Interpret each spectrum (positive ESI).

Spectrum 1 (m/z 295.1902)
69.0701:7[C5H9+] 83.0859:5[C6H11+] 90.9767:4 95.0857:7[C7H11+] 113.0596:6[C6H9O2+] 121.1012:5[C9H13+] 135.1175:7[C10H15+] 137.0598:100[C8H9O2+] 277.1814:9 277.2169:14
Best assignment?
[M+H]+ of C17H26O4; a weak lead is (4-hydroxy-3-methoxyphenyl)methyl nonanoate, CCCCCCCCC(=O)OCc1ccc(O)c(OC)c1 or something close to it. Elutes at 259 s.
Ranked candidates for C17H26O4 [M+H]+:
- 6-Gingerol, CCCCCC(O)CC(=O)CCc1ccc(O)c(OC)c1, p=0.30
- Nordihydrocapsiate, COc1cc(COC(=O)CCCCCC(C)C)ccc1O, p=0.11
- (4-hydroxy-3-methoxyphenyl)methyl nonanoate, CCCCCCCCC(=O)OCc1ccc(O)c(OC)c1, p=0.09
- CCCCCCC(O)C(=O)CCc1ccc(O)c(OC)c1, p=0.03
- other, p=0.47

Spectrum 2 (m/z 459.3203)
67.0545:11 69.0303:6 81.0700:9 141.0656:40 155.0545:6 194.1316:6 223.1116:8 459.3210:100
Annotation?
Small ions: 141.0656 C6H9N2O2+, 81.0700 C6H9+, 67.0545 C5H7+. No formula scored well. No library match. Elutes at 308 s.

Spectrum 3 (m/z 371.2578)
81.0701:9[C6H9+] 83.0856:11[C6H11+] 95.0857:18[C7H11+] 107.0854:10[C8H11+] 123.0804:17[C8H11O+] 133.1010:11[C10H13+] 135.1171:8[C10H15+] 143.0867:9 145.1012:8[C11H13+] 157.1013:18[C12H13+] 159.1170:19[C12H15+] 175.1122:17[C12H15O+] 197.1325:15[C15H17+] 211.1482:9[C16H19+] 317.2262:8[C24H29+] 335.2387:17 353.2490:63 371.2582:100[C24H35O3+ (precursor)]
Best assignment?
Ion formula C24H35O3+; adduct and structure open. Elutes at 220 s.
Ranked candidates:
- 3-Oxo-5beta-chola-7,9(11)-dien-24-oic Acid, CC(CCC(=O)O)C1CCC2C3=CCC4CC(=O)CCC4(C)C3=CCC21C as [M+H]+, p=0.09
- 3,6-Diketocholanic acid, CC(CCC(=O)O)C1CCC2C3CC(=O)C4CC(=O)CCC4(C)C3CCC12C as [M+H-H2O]+, p=0.09
- CC(CCC(=O)O)C1CCC2C3C(=O)C(O)C4CC(O)CCC4(C)C3CCC12C as [M+H-2H2O]+, p=0.06
- 7alpha-hydroxy-3-oxochol-4-en-24-oate, CC(CCC(=O)O)C1CCC2C3C(O)CC4=CC(=O)CCC4(C)C3CCC12C as [M+H-H2O]+, p=0.04
- other, p=0.72

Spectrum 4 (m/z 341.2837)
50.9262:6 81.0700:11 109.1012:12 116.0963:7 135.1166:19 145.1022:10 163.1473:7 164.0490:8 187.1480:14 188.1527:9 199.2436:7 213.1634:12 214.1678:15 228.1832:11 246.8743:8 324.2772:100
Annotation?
Ion formula C24H37O+; adduct and structure open. A better scan would help confirm this. Much of the strong signal is not assigned to this ion. Elutes at 336 s.

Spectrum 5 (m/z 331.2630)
81.0701:20[C6H9+] 95.0855:30[C7H11+] 107.0856:30[C8H11+] 109.1011:28[C8H13+] 119.0857:17[C9H11+] 121.1015:31[C9H13+] 123.1166:20[C9H15+] 133.1013:18[C10H13+] 135.1169:24[C10H15+] 137.1325:16[C10H17+] 147.1167:14[C11H15+] 149.1325:17[C11H17+] 161.1329:15[C12H17+] 175.1482:19[C13H19+] 189.1639:15[C14H21+] 231.2110:14[C17H27+] 235.1700:35[C15H23O2+] 331.2625:100[C22H35O2+ (precursor)]
What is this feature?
A weak lead: FA 22:4;O, C22H36O3, [M+H-H2O]+. Elutes at 313 s.

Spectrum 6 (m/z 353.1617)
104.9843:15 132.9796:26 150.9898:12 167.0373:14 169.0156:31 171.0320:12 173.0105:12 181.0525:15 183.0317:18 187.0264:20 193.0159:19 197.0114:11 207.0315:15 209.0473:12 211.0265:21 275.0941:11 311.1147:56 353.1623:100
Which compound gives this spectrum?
Losses from the precursor: C3H6 to 311.1147. No formula scored well. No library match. Elutes at 364 s.

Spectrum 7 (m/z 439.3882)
55.0548:7[C4H7+] 81.0698:9[C6H9+] 84.0808:100[C5H10N+] 86.0965:57[C5H12N+] 128.1074:8[C7H14NO+] 168.1019:8[C9H14NO2+] 264.9301:8 304.2995:98[C21H38N+] 321.3258:95[C21H41N2+] 343.8797:8
Annotation?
C26H51N2O3+; most likely C26H50N2O3 as [M+H]+. No structure assigned. Elutes at 235 s.

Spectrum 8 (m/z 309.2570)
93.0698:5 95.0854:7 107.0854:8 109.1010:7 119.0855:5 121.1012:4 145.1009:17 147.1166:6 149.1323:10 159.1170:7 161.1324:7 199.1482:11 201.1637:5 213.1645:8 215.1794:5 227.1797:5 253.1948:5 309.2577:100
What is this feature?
Losses from the precursor: C4H8 to 253.1948. Small ions: 161.1324 C12H17+, 159.1170 C12H15+, 149.1323 C11H17+, 147.1166 C11H15+, 145.1009 C11H13+, 121.1012 C9H13+, 119.0855 C9H11+, 109.1010 C8H13+, 107.0854 C8H11+, 95.0854 C7H11+, 93.0698 C7H9+. No formula scored well. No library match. Elutes at 271 s.

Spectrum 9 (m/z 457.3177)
80.9479:6 95.0858:6[C7H11+] 109.1013:5[C8H13+] 137.0458:100[C5H5N4O+] 434.2665:12 452.2755:8 457.3195:18[C26H41N4O3+ (precursor)]
What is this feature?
Ion formula probably C26H41N4O3+. Elutes at 338 s.

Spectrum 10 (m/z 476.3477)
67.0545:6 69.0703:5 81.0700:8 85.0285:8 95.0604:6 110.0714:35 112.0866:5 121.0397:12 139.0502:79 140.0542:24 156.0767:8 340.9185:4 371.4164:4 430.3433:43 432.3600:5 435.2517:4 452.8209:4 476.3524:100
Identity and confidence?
Losses from the precursor: CH2O2 to 430.3433. Small ions: 156.0767 C6H10N3O2+, 139.0502 C6H7N2O2+, 112.0866 C5H10N3+, 110.0714 C5H8N3+, 95.0604 C5H7N2+, 85.0285 C4H5O2+, 81.0700 C6H9+, 69.0703 C5H9+, 67.0545 C5H7+. No formula scored well. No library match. Elutes at 282 s.

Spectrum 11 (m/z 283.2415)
67.0545:5[C5H7+] 95.0856:11[C7H11+] 109.1009:6[C8H13+] 131.0851:11[C10H11+] 133.1006:7[C10H13+] 143.0858:6[C11H11+] 145.1010:11[C11H13+] 157.1010:6[C12H13+] 159.1169:9[C12H15+] 161.1329:5[C12H17+] 171.1171:12[C13H15+] 185.1323:9[C14H17+] 199.1484:12[C15H19+] 201.1656:8 213.1639:6[C16H21+] 265.1492:5 277.0673:5 283.2422:100[C21H31+ (precursor)]
Best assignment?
Ion formula probably C21H31+. Elutes at 297 s.

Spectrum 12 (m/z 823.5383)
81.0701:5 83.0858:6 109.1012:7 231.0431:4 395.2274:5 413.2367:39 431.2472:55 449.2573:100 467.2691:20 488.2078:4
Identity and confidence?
Small ions: 109.1012 C8H13+, 83.0858 C6H11+. No formula scored well. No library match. Elutes at 293 s.

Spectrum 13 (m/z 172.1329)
55.0183:5[C3H3O+] 95.0855:7[C7H11+] 121.9567:24 122.9644:8 137.0961:31[C9H13O+] 139.9671:15 148.9438:6 148.9781:4 154.1226:100[C9H16NO+] 172.1333:58[C9H18NO2+ (precursor)]
Best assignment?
[M+H]+ of C9H17NO2, probably gabapentin, NCC1(CC(=O)O)CCCCC1. Likely class: Carboxylic acids and derivatives. Elutes at 392 s.
Ranked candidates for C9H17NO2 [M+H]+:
- gabapentin, NCC1(CC(=O)O)CCCCC1, p=0.83
- other, p=0.17

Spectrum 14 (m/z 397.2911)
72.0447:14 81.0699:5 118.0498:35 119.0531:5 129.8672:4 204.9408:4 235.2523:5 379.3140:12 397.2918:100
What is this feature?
Small ions: 118.0498 C4H8NO3+, 81.0699 C6H9+, 72.0447 C3H6NO+. No formula scored well. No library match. Elutes at 307 s.

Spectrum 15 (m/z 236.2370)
55.0547:12[C4H7+] 56.9653:15 67.0546:48[C5H7+] 69.0702:21[C5H9+] 79.0544:17[C6H7+] 81.0701:58[C6H9+] 83.0856:13[C6H11+] 93.0699:30[C7H9+] 95.0855:56[C7H11+] 107.0855:34[C8H11+] 109.1011:21[C8H13+] 121.1011:25[C9H13+] 135.1172:18[C10H15+] 202.1293:25 215.1194:31 224.1245:98 233.1302:41 236.2372:100[C16H30N+ (precursor)]
Which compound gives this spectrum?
C16H30N+; most likely C16H29N as [M+H]+. No structure assigned. Elutes at 278 s.
Ranked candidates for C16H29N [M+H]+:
- CCCCC=CC=CC=CCCCCCCN (in silico), p=0.12
- other, p=0.88

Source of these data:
Source: Homo sapiens
Instrument: Q Exactive
Run details: clinical group: rheumatoid arthritis; material: feces; treatment: Rox diet; time: 14 days after diet start
Dataset: Pilot Data - Human Rheumatoid arthritis
Repository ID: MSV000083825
